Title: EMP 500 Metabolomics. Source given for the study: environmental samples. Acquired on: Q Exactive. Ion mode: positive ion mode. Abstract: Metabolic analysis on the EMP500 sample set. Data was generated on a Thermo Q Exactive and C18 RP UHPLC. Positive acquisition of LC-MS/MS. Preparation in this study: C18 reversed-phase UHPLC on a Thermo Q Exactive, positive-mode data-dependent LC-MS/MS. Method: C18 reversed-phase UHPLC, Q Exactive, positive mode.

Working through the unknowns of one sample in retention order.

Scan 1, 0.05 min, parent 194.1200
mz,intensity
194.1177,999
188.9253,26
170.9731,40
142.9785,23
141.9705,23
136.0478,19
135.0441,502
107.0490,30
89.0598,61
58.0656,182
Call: Ion C11H16NO2+, likely [M+H]+ of C11H15NO2; structure open.
Peaks: 194.1177 = C11H16NO2+ precursor | 135.0441 = C8H7O2+ loss of C3H9N | 107.0490 = C7H7O+ loss of C4H9NO | 58.0656 = C3H8N+
Chance of each structure for C11H15NO2 [M+H]+: 20% Butyl 4-aminobenzoate, CCCCOC(=O)c1ccc(N)cc1 | 4% pentyl pyridine-4-carboxylate, CCCCCOC(=O)c1ccncc1 | 76% none of these

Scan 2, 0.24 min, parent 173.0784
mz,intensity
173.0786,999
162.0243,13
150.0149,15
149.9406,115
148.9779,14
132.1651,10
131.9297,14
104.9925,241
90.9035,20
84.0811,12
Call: Best ion formula, uncertain: C6H14NaO4+. This scan alone may not settle the call.

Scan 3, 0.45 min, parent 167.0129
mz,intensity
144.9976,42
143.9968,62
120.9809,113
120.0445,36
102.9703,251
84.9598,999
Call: Reads as inorganic or metal-containing ion.

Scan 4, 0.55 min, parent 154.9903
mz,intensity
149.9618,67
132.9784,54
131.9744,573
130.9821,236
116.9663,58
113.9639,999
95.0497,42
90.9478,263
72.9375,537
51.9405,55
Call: Reads as inorganic or metal-containing ion.

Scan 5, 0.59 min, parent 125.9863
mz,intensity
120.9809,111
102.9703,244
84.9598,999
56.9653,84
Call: Likely calcium adduct ion: CaC3H4NO2+.

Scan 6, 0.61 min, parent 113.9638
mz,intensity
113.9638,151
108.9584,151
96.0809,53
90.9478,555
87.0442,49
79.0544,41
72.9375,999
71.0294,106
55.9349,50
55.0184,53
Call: Likely iron adduct ion: FeC2H4NO+.

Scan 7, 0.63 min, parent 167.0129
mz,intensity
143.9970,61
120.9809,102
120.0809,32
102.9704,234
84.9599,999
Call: Reads as inorganic or metal-containing ion.

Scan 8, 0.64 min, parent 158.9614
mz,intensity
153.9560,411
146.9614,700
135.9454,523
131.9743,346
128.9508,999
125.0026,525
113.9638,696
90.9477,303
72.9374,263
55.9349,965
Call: Reads as inorganic or metal-containing ion.

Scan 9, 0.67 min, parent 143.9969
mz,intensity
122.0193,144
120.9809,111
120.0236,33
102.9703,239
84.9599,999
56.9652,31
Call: Reads as inorganic or metal-containing ion.

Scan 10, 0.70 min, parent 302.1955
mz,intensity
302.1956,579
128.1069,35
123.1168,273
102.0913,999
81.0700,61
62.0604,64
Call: [M+H]+ of C15H27NO5; best candidate, uncertain: CC1(C)CC(OC(=O)CCC(=O)O)CC(C)(C)N1CCO.
Peaks: 302.1956 = C15H28NO5+ precursor | 123.1168 = C9H15+ | 102.0913 = C5H12NO+ | 81.0700 = C6H9+ | 62.0604 = C2H8NO+
Chance of each structure for C15H27NO5 [M+H]+: 66% CC1(C)CC(OC(=O)CCC(=O)O)CC(C)(C)N1CCO | 5% CC1(C)CC(O)CC(C)(C)N1CCOC(=O)CCC(=O)O | 4% CCON1C(C)(C)CC(OC(=O)CCC(=O)O)CC1(C)C | 3% CC(O)N1C(C)(C)CC(OC(=O)CCC(=O)O)CC1(C)C | 22% none of these

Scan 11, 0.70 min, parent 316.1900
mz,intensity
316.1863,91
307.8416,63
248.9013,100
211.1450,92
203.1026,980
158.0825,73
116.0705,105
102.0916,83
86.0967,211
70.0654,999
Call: Small ions: 116.0705 C5H10NO2+, 102.0916 C5H12NO+, 86.0967 C5H12N+, 70.0654 C4H8N+. Possible markers: 86.0967 (leucine or isoleucine immonium), 70.0654 (proline immonium). No confident formula. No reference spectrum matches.

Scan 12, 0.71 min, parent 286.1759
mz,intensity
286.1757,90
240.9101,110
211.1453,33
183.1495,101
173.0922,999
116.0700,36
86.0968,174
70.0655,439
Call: Tentatively Ile-Pro-Gly, CCC(C)C(N)C(=O)N1CCCC1C(=O)NCC(=O)O or a related isomer (C13H23N3O4, [M+H]+). Class: Carboxylic acids and derivatives.
Peaks: 286.1757 = C13H24N3O4+ precursor | 183.1495 = C10H19N2O+ | 173.0922 = C7H13N2O3+ | 86.0968 = C5H12N+ | 70.0655 = C4H8N+
Chance of each structure for C13H23N3O4 [M+H]+: 30% Leu-Pro-Gly, CC(C)CC(N)C(=O)N1CCCC1C(=O)NCC(=O)O | 10% Ile-Pro-Gly, CCC(C)C(N)C(=O)N1CCCC1C(=O)NCC(=O)O | 60% none of these

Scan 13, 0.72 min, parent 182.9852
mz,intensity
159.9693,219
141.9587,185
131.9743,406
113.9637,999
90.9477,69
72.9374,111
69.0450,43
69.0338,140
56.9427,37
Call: Reads as inorganic or metal-containing ion.

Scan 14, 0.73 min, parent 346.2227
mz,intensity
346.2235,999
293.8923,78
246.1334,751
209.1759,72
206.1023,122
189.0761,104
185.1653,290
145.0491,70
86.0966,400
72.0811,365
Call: Ion C17H32NO6+, likely [M+H]+ of C17H31NO6; structure open. This scan alone may not settle the call.
Peaks: 346.2235 = C17H32NO6+ precursor | 246.1334 = C11H20NO5+ | 206.1023 = C8H16NO5+ | 189.0761 = C8H13O5+ | 145.0491 = C6H9O4+ | 86.0966 = C5H12N+ | 72.0811 = C4H10N+
Chance of each structure for C17H31NO6 [M+H]+: 10% COC(=O)CC(OCCN1C(C)(C)CC(O)CC1(C)C)C(=O)OC | 7% CC1(C)CC(O)CC(C)(C)N1CCOC(=O)CCC(=O)OCCO (in silico) | 4% CC1(C)CC(O)CC(C)(C)N1CCOCCOC(=O)CCC(=O)O (in silico) | 79% none of these

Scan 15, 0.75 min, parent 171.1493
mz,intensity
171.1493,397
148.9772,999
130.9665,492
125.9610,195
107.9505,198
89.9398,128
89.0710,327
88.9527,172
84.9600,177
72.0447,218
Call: Best ion formula, uncertain: C9H19N2O+. Some main peaks are unassigned, so the spectrum may be mixed.

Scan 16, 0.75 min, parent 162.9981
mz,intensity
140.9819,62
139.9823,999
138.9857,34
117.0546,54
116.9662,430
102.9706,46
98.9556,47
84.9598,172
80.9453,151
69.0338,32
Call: Reads as inorganic or metal-containing ion. This scan alone may not settle the call.

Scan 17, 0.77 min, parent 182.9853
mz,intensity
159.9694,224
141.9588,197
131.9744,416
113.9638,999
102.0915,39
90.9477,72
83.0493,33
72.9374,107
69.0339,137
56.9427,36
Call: Reads as inorganic or metal-containing ion.

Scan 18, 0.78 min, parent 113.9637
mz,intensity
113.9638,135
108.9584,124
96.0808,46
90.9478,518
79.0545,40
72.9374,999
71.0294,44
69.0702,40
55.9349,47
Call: Likely iron adduct ion: FeC2H4NO+.

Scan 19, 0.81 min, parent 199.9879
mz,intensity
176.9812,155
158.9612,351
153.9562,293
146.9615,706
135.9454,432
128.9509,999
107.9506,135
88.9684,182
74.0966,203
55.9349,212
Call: Reads as inorganic or metal-containing ion.

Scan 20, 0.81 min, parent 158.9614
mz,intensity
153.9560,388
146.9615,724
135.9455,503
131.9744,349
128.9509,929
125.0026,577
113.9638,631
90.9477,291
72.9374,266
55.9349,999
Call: Reads as inorganic or metal-containing ion.

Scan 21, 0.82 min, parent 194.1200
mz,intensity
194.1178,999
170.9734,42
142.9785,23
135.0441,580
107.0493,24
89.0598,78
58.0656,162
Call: Ion C11H16NO2+, likely [M+H]+ of C11H15NO2; structure open.
Peaks: 194.1178 = C11H16NO2+ precursor | 135.0441 = C8H7O2+ loss of C3H9N | 107.0493 = C7H7O+ loss of C4H9NO | 58.0656 = C3H8N+
Chance of each structure for C11H15NO2 [M+H]+: 20% Butyl 4-aminobenzoate, CCCCOC(=O)c1ccc(N)cc1 | 4% pentyl pyridine-4-carboxylate, CCCCCOC(=O)c1ccncc1 | 76% none of these

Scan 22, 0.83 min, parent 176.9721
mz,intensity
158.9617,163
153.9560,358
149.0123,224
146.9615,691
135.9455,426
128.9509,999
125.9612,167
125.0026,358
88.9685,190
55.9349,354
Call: Reads as inorganic or metal-containing ion.

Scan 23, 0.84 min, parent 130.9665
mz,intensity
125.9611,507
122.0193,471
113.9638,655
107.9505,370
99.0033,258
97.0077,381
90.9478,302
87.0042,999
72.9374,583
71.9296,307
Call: Likely iron adduct ion: FeC2H5NO2+.

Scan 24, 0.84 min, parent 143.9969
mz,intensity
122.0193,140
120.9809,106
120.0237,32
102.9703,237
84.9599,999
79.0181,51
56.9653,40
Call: Reads as inorganic or metal-containing ion.

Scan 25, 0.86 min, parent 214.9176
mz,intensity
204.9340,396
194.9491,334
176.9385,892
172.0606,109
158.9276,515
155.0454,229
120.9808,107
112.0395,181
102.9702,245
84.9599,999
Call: Reads as inorganic or metal-containing ion.

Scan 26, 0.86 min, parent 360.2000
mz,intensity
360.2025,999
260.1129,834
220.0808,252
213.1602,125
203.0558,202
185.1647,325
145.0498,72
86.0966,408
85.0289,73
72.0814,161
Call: Ion C17H30NO7+, likely [M+H]+ of C17H29NO7; structure open. This scan alone may not settle the call.
Peaks: 360.2025 = C17H30NO7+ precursor | 260.1129 = C11H18NO6+ | 220.0808 = C8H14NO6+ | 203.0558 = C8H11O6+ | 145.0498 = C6H9O4+ | 86.0966 = C5H12N+ | 85.0289 = C4H5O2+ | 72.0814 = C4H10N+
Chance of each structure for C17H29NO7 [M+H]+: 11% CC1(C)CC(OC(=O)CC(CC(=O)O)C(=O)O)CC(C)(C)N1CCO (in silico) | 89% none of these

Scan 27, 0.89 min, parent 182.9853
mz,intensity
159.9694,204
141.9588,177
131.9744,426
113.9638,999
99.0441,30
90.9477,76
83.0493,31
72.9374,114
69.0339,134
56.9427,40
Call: Reads as inorganic or metal-containing ion.

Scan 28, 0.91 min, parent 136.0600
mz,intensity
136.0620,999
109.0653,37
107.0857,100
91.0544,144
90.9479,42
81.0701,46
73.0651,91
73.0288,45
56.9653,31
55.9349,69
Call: Composition C4H10NO4+; not identified further. Possibly formed in the source.

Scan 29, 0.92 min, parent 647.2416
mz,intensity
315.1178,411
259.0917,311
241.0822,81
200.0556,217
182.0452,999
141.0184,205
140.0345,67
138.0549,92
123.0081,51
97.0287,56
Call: Small ions: 140.0345 C6H6NO3+, 97.0287 C5H5O2+. No confident formula. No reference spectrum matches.

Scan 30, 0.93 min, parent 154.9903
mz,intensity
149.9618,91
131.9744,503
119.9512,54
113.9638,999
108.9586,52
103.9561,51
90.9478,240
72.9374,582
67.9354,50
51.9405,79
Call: Reads as inorganic or metal-containing ion.

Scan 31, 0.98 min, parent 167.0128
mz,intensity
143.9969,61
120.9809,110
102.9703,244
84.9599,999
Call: Reads as inorganic or metal-containing ion.

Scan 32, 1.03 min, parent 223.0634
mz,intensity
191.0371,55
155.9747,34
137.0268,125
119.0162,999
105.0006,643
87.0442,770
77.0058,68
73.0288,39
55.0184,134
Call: [M+H]+ of C8H14O5S; best candidate, uncertain: methyl 3-(3-methoxy-3-oxopropyl)sulfinylpropanoate, COC(=O)CCS(=O)CCC(=O)OC. Class: Carboxylic acids and derivatives.
Peaks: 191.0371 = C7H11O4S+ loss of CH4O | 137.0268 = C4H9O3S+ loss of C4H6O2 | 119.0162 = C4H7O2S+ | 105.0006 = C3H5O2S+ | 87.0442 = C4H7O2+ | 77.0058 = C2H5OS+ | 55.0184 = C3H3O+
Chance of each structure for C8H14O5S [M+H]+: 53% methyl 3-(3-methoxy-3-oxopropyl)sulfinylpropanoate, COC(=O)CCS(=O)CCC(=O)OC | 47% none of these

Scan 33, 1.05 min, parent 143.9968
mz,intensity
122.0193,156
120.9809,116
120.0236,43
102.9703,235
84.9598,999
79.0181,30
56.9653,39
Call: Reads as inorganic or metal-containing ion.

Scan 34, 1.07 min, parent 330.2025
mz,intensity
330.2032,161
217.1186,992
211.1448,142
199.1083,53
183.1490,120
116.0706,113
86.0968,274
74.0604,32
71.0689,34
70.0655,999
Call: Tentatively Ile-Pro-Thr, CCC(C)C(N)C(=O)N1CCCC1C(=O)NC(C(=O)O)C(C)O or a related isomer (C15H27N3O5, [M+H]+).
Peaks: 330.2032 = C15H28N3O5+ precursor | 217.1186 = C9H17N2O4+ | 211.1448 = C11H19N2O2+ | 199.1083 = C9H15N2O3+ | 183.1490 = C10H19N2O+ | 116.0706 = C5H10NO2+ | 86.0968 = C5H12N+ | 70.0655 = C4H8N+
Chance of each structure for C15H27N3O5 [M+H]+: 61% Ile-Pro-Thr, CCC(C)C(N)C(=O)N1CCCC1C(=O)NC(C(=O)O)C(C)O | 12% Leu-Pro-Thr, CC(C)CC(N)C(=O)N1CCCC1C(=O)NC(C(=O)O)C(C)O | 27% none of these
